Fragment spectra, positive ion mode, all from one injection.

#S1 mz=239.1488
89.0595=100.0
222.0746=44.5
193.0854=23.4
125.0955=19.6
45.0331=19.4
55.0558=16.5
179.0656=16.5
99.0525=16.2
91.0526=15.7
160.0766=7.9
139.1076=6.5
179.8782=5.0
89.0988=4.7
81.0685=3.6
[M+H]+ of C10H22O6; best candidate, uncertain: pentaethylene glycol, OCCOCCOCCOCCOCCO. The call may need more than this one scan. Retention 3.5 min.
Chance of each structure for C10H22O6 [M+H]+: pentaethylene glycol, OCCOCCOCCOCCOCCO 53%; none of these 47%

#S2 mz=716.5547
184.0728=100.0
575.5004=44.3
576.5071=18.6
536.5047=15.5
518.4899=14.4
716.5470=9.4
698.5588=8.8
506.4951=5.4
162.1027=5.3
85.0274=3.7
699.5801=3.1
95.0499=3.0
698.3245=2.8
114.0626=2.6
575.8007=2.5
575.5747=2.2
Likely formula C40H78NO7P ([M+H]+, ion C40H79NO7P+). Likely class: Glycerophospholipids. Retention 3.3 min.

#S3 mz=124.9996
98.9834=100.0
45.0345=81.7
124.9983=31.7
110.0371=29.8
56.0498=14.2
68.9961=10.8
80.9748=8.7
Likely formula C2H5O4P ([M+H]+, ion C2H6O4P+). Retention 3.5 min.
Chance of each structure: O=P1(O)OCCO1 as [M+H]+ 39%; 2-Hydroxyethyl phosphate, O=P(O)(O)OCCO as [M+H-H2O]+ 8%; none of these 53%

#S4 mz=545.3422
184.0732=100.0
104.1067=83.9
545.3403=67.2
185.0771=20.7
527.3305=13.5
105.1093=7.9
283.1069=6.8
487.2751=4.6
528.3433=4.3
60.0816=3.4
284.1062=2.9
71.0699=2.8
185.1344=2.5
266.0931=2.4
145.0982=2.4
Neutral losses: H2O to 527.3305. Low-mass fragments fit 104.1067 C5H14NO+. Often a marker: 104.1067 (choline); isomers are possible. Retention 3.8 min.

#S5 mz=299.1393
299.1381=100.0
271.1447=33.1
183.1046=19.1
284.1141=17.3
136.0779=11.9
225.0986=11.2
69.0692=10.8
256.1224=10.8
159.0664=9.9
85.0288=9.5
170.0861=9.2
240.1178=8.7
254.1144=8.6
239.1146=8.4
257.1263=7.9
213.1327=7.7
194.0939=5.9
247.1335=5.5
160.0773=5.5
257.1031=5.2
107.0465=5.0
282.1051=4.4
Likely formula C17H18N2O3 ([M+H]+, ion C17H19N2O3+). Retention 3.5 min.

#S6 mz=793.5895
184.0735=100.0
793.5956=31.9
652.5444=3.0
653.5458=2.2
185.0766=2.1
A weak lead: PC O-38:6, C46H82NO7P, [M+H]+. The selected precursor is its M+1 isotope peak. Retention 3.3 min.

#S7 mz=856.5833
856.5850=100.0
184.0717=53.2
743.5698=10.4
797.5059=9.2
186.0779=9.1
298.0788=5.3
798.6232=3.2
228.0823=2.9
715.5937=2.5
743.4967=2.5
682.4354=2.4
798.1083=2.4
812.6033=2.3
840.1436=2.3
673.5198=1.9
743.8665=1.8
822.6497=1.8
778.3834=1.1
Likely formula C50H84NO9P ([M+H-H2O]+, ion C50H83NO8P+). Retention 3.9 min.

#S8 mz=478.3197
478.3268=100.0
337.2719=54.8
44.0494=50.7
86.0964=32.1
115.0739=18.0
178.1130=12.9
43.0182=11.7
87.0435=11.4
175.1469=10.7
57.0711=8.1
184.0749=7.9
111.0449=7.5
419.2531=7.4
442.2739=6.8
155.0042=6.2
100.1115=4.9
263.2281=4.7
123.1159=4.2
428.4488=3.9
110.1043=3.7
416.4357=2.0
Low-mass fragments fit 111.0449 C6H7O2+, 87.0435 C4H7O2+, 86.0964 C5H12N+, 44.0494 C2H6N+, 43.0182 C2H3O+. Retention 5.1 min.

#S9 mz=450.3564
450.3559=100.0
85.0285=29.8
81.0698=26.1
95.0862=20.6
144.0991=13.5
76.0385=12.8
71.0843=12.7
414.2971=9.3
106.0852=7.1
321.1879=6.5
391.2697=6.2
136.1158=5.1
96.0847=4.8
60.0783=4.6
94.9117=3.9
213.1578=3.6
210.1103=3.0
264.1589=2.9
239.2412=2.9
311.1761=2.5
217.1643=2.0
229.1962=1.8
Best ion formula, uncertain: C27H48NO4+. Retention 3.3 min.

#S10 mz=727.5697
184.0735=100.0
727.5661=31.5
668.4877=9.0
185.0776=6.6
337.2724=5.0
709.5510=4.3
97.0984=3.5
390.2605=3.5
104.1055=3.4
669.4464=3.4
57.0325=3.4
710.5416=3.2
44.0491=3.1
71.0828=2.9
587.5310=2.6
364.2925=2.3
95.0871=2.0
Likely formula C41H79N2O6P ([M+H]+, ion C41H80N2O6P+). Likely class: Sphingolipids. Retention 4.8 min.

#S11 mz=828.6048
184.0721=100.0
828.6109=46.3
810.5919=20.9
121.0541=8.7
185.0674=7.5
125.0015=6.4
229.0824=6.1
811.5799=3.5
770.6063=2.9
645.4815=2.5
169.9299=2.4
Likely formula C46H86NO9P ([M+H]+, ion C46H87NO9P+). Retention 4.3 min.

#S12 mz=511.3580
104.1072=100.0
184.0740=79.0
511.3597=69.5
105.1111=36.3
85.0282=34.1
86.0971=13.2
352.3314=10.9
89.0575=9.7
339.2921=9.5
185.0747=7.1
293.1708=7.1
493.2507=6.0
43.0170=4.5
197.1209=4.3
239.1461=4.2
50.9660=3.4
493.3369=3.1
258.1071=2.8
Low-mass fragments fit 104.1072 C5H14NO+, 86.0971 C5H12N+, 85.0282 C4H5O2+. Often a marker: 104.1072 (choline); isomers are possible. Retention 3.1 min.

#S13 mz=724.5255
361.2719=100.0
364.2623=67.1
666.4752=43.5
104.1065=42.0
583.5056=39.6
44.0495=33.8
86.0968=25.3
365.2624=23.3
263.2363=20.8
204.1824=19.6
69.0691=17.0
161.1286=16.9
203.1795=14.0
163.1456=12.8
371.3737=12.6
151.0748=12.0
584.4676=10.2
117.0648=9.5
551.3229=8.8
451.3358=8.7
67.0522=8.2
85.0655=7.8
Peaks explained: 361.2719 C23H37O3+, 104.1065 C5H14NO+. Probably PE O-36:5, C41H74NO7P, as [M+H]+. Retention 4.7 min.

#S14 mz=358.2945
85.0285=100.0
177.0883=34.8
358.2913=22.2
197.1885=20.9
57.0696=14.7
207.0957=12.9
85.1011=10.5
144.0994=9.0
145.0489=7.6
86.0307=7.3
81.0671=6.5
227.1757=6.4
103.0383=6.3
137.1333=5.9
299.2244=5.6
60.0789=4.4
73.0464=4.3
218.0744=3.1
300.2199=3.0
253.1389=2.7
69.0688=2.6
Best ion formula, uncertain: C20H40NO4+. This scan alone may not settle the call. Retention 3.6 min.

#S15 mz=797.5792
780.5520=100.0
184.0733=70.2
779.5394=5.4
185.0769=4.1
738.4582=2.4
Likely formula C44H78NO8P ([M+NH4]+, ion C44H82N2O8P+). Likely class: Glycerophospholipids. Retention 4.9 min.

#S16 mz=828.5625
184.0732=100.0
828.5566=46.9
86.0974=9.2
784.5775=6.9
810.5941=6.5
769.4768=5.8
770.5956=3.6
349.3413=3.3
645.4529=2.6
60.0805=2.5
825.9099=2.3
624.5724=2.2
Likely formula C48H78NO8P ([M+H]+, ion C48H79NO8P+). Likely class: Glycerophospholipids. Retention 4.0 min.

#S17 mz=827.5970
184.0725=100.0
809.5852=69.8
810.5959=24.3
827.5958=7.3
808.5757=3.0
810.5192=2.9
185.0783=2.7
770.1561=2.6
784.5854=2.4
A weak lead: PC 38:4;O, C46H84NO9P, [M+H]+. The selected precursor is its M+1 isotope peak. Retention 3.2 min.

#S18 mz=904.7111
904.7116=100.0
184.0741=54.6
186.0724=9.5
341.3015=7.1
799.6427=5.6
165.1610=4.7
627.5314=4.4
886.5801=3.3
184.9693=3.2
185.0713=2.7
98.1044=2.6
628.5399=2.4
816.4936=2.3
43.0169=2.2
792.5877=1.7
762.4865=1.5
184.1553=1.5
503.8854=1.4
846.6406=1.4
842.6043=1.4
Likely formula C54H98NO7P ([M+H]+, ion C54H99NO7P+). This scan alone may not settle the call. Retention 3.5 min.

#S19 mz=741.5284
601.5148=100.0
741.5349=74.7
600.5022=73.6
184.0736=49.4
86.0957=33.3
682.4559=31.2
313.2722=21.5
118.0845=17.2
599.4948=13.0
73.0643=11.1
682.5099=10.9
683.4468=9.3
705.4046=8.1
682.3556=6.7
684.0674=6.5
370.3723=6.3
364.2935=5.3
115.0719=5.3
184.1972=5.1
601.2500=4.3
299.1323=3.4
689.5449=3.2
Composition C41H75NO8P+; not identified further. Likely class: Glycerophospholipids. The selected precursor is its M+1 isotope peak. Retention 5.1 min.

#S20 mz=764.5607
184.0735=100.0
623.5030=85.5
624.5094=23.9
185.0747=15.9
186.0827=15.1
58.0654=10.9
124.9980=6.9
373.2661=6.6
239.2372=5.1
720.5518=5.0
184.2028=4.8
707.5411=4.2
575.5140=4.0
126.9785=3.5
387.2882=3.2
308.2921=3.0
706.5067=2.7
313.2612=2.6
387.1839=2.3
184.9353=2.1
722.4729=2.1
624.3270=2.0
Best ion formula, uncertain: C42H80NNaO7P+. Another ion of the same compound would help confirm this. Retention 3.3 min.

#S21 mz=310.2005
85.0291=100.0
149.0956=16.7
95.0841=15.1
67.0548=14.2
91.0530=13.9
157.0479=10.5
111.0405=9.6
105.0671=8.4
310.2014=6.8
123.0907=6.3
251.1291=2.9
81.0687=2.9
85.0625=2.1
Best ion formula, uncertain: C17H28NO4+. The call may need more than this one scan. Retention 3.8 min.

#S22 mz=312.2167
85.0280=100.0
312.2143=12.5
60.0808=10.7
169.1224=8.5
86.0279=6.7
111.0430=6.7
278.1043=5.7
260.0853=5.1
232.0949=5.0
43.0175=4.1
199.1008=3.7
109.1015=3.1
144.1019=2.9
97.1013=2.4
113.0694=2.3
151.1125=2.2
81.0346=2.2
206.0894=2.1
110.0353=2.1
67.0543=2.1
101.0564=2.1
Composition C17H30NO4+; not identified further. Likely class: Fatty Acyls. Retention 4.8 min.

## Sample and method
Organism or sample type: Homo sapiens
Acquired on: 6545 Q-TOF LC/MS
Study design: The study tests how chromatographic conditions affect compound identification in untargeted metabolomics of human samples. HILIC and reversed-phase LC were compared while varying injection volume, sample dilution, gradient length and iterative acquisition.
This injection: dose: 10 uL injection
Title: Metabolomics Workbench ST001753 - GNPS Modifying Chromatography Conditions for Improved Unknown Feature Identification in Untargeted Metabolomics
Keywords: GNPS
